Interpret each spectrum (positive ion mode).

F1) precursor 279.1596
>20% at m/z 149.0236 [C8H5O3+].
<20% at m/z 57.0708 [C4H9+].
What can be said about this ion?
[M+H]+ of C16H22O4; a weak lead is Dibutyl phthalate, CCCCOC(=O)c1ccccc1C(=O)OCCCC or something close to it. (p = 0.55). It comes off at 11.8 min.
Possible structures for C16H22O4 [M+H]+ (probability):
- Dibutyl phthalate, CCCCOC(=O)c1ccccc1C(=O)OCCCC: 55%
- Diisobutyl phthalate, CC(C)COC(=O)c1ccccc1C(=O)OCC(C)C: 11%
- other: 34%

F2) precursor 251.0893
>20% at m/z 251.0911 [C11H16NaO5+ (precursor)].
<20% at m/z 233.1530, 233.1180, 209.1180, 205.1225, 193.0856 [C9H14NaO3+ (C2H2O2 lost)], 191.1069, 191.0689 [C9H12NaO3+ (C2H4O2 lost)], 187.1132, 175.1127, 175.0760 [C11H11O2+ (H5NaO3 lost)], 173.0961, 167.1071 [C10H15O2+ (CHNaO3 lost)], 163.1118, 163.0752, 153.0709, 153.0559 [C8H9O3+ (C3H7NaO2 lost)], 152.0480 [C8H8O3+•], 151.0758 [C9H11O2+], 149.0966 [C10H13O+], 145.1019, 139.0756 [C8H11O2+], 139.0397 [C7H7O3+], 123.0809, 121.1016 [C9H13+], 121.0650 [C8H9O+], 120.0576 [C8H8O+•], 111.0446 [C6H7O2+], 109.1018 [C8H13+], 109.0654 [C7H9O+], 107.0861 [C8H11+], 97.0655 [C6H9O+], 95.0866 [C7H11+], 95.0499 [C6H7O+], 93.0708 [C7H9+], 59.0501 [C3H7O+].
What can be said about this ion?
Ion C11H16NaO5+, likely [M+Na]+ of C11H16O5; structure open. (p = 0.88). It comes off at 11.8 min.

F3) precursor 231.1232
>20% at m/z 215.1284, 195.1387, 195.1024 [C11H15O3+ (2 H2O lost)], 179.1071, 177.1279, 175.0606 [C7H11O5+ (C4H8 lost)], 157.0501 [C7H9O4+ (C4H10O lost)], 155.1070 [C9H15O2+ (C2H4O3 lost)], 153.1278 [C10H17O+ (CH2O4 lost)], 153.0914 [C9H13O2+ (C2H6O3 lost)], 149.1329, 139.0393, 137.0965 [C9H13O+ (C2H6O4 lost)], 135.1172 [C10H15+ (CH4O5 lost)], 125.0966 [C8H13O+], 115.0395 [C5H7O3+], 113.0602 [C6H9O2+], 111.0809 [C7H11O+], 111.0446 [C6H7O2+], 109.1019 [C8H13+], 109.0654 [C7H9O+], 107.0860 [C8H11+], 99.0447 [C5H7O2+], 97.0653 [C6H9O+], 95.0862 [C7H11+], 83.0499 [C5H7O+], 69.0344 [C4H5O+].
<20% at m/z 171.1036 [C9H15O3+ (C2H4O2 lost)], 110.0687, 103.0395 [C4H7O3+], 101.0603 [C5H9O2+], 99.0811 [C6H11O+], 93.0707 [C7H9+], 87.0448 [C4H7O2+], 83.0862 [C6H11+], 81.0706 [C6H9+].
Best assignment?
Composition C11H19O5+; not identified further. A better scan would help confirm this. (p = 0.97). It comes off at 11.8 min.

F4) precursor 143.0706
>20% at m/z 125.0966, 107.0861, 97.1019, 97.0655 [C6H9O+ (CH2O2 lost)], 85.0655 [C5H9O+ (C2H2O2 lost)], 83.0863, 69.0708 [C5H9+ (C2H2O3 lost)], 55.0552 [C4H7+ (C3H4O3 lost)].
<20% at m/z 143.0708 [C7H11O3+ (precursor)], 125.0715, 125.0603 [C7H9O2+ (H2O lost)], 120.0241, 101.0604 [C5H9O2+ (C2H2O lost)], 97.0404, 85.0292 [C4H5O2+ (C3H6O lost)], 84.9605, 84.0452, 83.0500 [C5H7O+ (C2H4O2 lost)], 81.0707 [C6H9+ (CH2O3 lost)], 79.0550 [C6H7+ (CH2O2 + H2O lost)], 73.0657 [C4H9O+ (C3H2O2 lost)], 71.0500 [C4H7O+ (C3H4O2 lost)], 69.0344 [C4H5O+ (C3H6O2 lost)], 67.0552 [C5H7+ (C2H4O3 lost)], 59.0501 [C3H7O+ (C4H4O2 lost)], 57.0709 [C4H9+ (C3H2O3 lost)], 55.0188 [C3H3O+ (C4H8O2 lost)], 54.0348.
What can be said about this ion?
Ion C7H11O3+, likely [M+H]+ of C7H10O3; structure open. (p = 0.75). It comes off at 11.8 min.

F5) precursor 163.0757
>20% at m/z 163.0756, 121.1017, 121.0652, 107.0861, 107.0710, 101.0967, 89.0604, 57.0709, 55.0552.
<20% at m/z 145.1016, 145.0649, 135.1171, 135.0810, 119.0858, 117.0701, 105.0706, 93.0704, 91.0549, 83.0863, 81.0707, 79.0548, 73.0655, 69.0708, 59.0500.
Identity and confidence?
Composition C10H11O2+; not identified further. It comes off at 11.8 min.

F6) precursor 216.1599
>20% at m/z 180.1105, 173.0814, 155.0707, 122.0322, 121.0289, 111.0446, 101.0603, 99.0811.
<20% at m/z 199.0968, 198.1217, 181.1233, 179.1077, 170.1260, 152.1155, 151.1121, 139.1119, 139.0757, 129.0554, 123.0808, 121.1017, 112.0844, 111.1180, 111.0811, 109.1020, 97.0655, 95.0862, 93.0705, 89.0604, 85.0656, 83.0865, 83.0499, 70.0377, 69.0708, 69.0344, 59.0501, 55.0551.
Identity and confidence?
Best ion formula, uncertain: C11H22NO3+. Much of the strong signal is not assigned to this ion. It comes off at 11.8 min.

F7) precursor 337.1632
>20% at m/z 337.1631 [C16H26NaO6+ (precursor)], 249.1465 [C13H22NaO3+ (C3H4O3 lost)], 223.0948 [C10H16NaO4+].
<20% at m/z 319.1530 [C16H24NaO5+ (H2O lost)], 291.1578 [C15H24NaO4+ (CH2O2 lost)], 279.1572 [C14H24NaO4+ (C2H2O2 lost)], 279.1206 [C13H20NaO5+ (C3H6O lost)], 279.0865 [C12H16NaO6+ (C4H10 lost)], 277.1426 [C14H22NaO4+ (C2H4O2 lost)], 277.1056 [C13H18NaO5+ (C3H8O lost)], 275.1628 [C15H24NaO3+ (CH2O3 lost)], 249.1109 [C12H18NaO4+ (C4H8O2 lost)], 237.1102 [C11H18NaO4+], 181.0850 [C8H14NaO3+], 169.0864 [C9H13O3+], 163.0732 [C8H12NaO2+], 161.0956 [C9H14NaO+], 153.0547 [C8H9O3+], 135.0803 [C9H11O+], 125.0604 [C7H9O2+], 125.0216 [C4H6NaO3+], 123.0809, 123.0421 [C5H8NaO2+], 121.1016 [C9H13+], 115.0759 [C6H11O2+], 113.0601 [C6H9O2+], 111.0809 [C7H11O+], 111.0444 [C6H7O2+], 111.0057 [C3H4NaO3+], 109.1017 [C8H13+], 109.0654 [C7H9O+], 101.0604 [C5H9O2+], 99.0446 [C5H7O2+], 97.0655 [C6H9O+], 95.0862 [C7H11+], 81.0705 [C6H9+].
Annotation?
Best ion formula, uncertain: C16H26NaO6+. (p = 0.71). It comes off at 11.8 min.

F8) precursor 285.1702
>20% at m/z 209.1178 [C12H17O3+ (C3H8O2 lost)], 179.1074 [C11H15O2+], 169.0867 [C9H13O3+], 165.0916 [C10H13O2+], 139.0758 [C8H11O2+], 137.0966 [C9H13O+], 125.0603 [C7H9O2+], 123.0809, 121.1017 [C9H13+], 115.0758 [C6H11O2+], 113.0602 [C6H9O2+], 111.0811 [C7H11O+], 111.0446 [C6H7O2+], 109.1018 [C8H13+], 109.0655 [C7H9O+], 107.0861 [C8H11+], 101.0604 [C5H9O2+], 99.0812 [C6H11O+], 99.0448 [C5H7O2+], 97.0654 [C6H9O+], 95.0862 [C7H11+].
<20% at m/z 249.1497 [C15H21O3+ (2 H2O lost)], 225.1126 [C12H17O4+ (C3H8O lost)], 207.1384 [C13H19O2+ (C2H6O3 lost)], 203.1440 [C14H19O+ (CH6O4 lost)], 191.1071 [C12H15O2+ (C3H10O3 lost)], 167.0706 [C9H11O3+], 163.1121 [C11H15O+], 153.0548 [C8H9O3+], 151.0758 [C9H11O2+], 133.1015 [C10H13+], 125.0968 [C8H13O+], 119.0858 [C9H11+], 93.0706 [C7H9+], 81.0707 [C6H9+], 71.0864 [C5H11+].
What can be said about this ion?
Ion C15H25O5+, likely [M+H]+ of C15H24O5; structure open. (p = 0.76). It comes off at 11.9 min.

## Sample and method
Source given for the study: C57BL/6
MS platform: Q-Exactive
Study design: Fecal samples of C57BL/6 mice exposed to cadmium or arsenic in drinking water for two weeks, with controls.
Method: nanoLC Q-Exactive positive DDA
Dataset: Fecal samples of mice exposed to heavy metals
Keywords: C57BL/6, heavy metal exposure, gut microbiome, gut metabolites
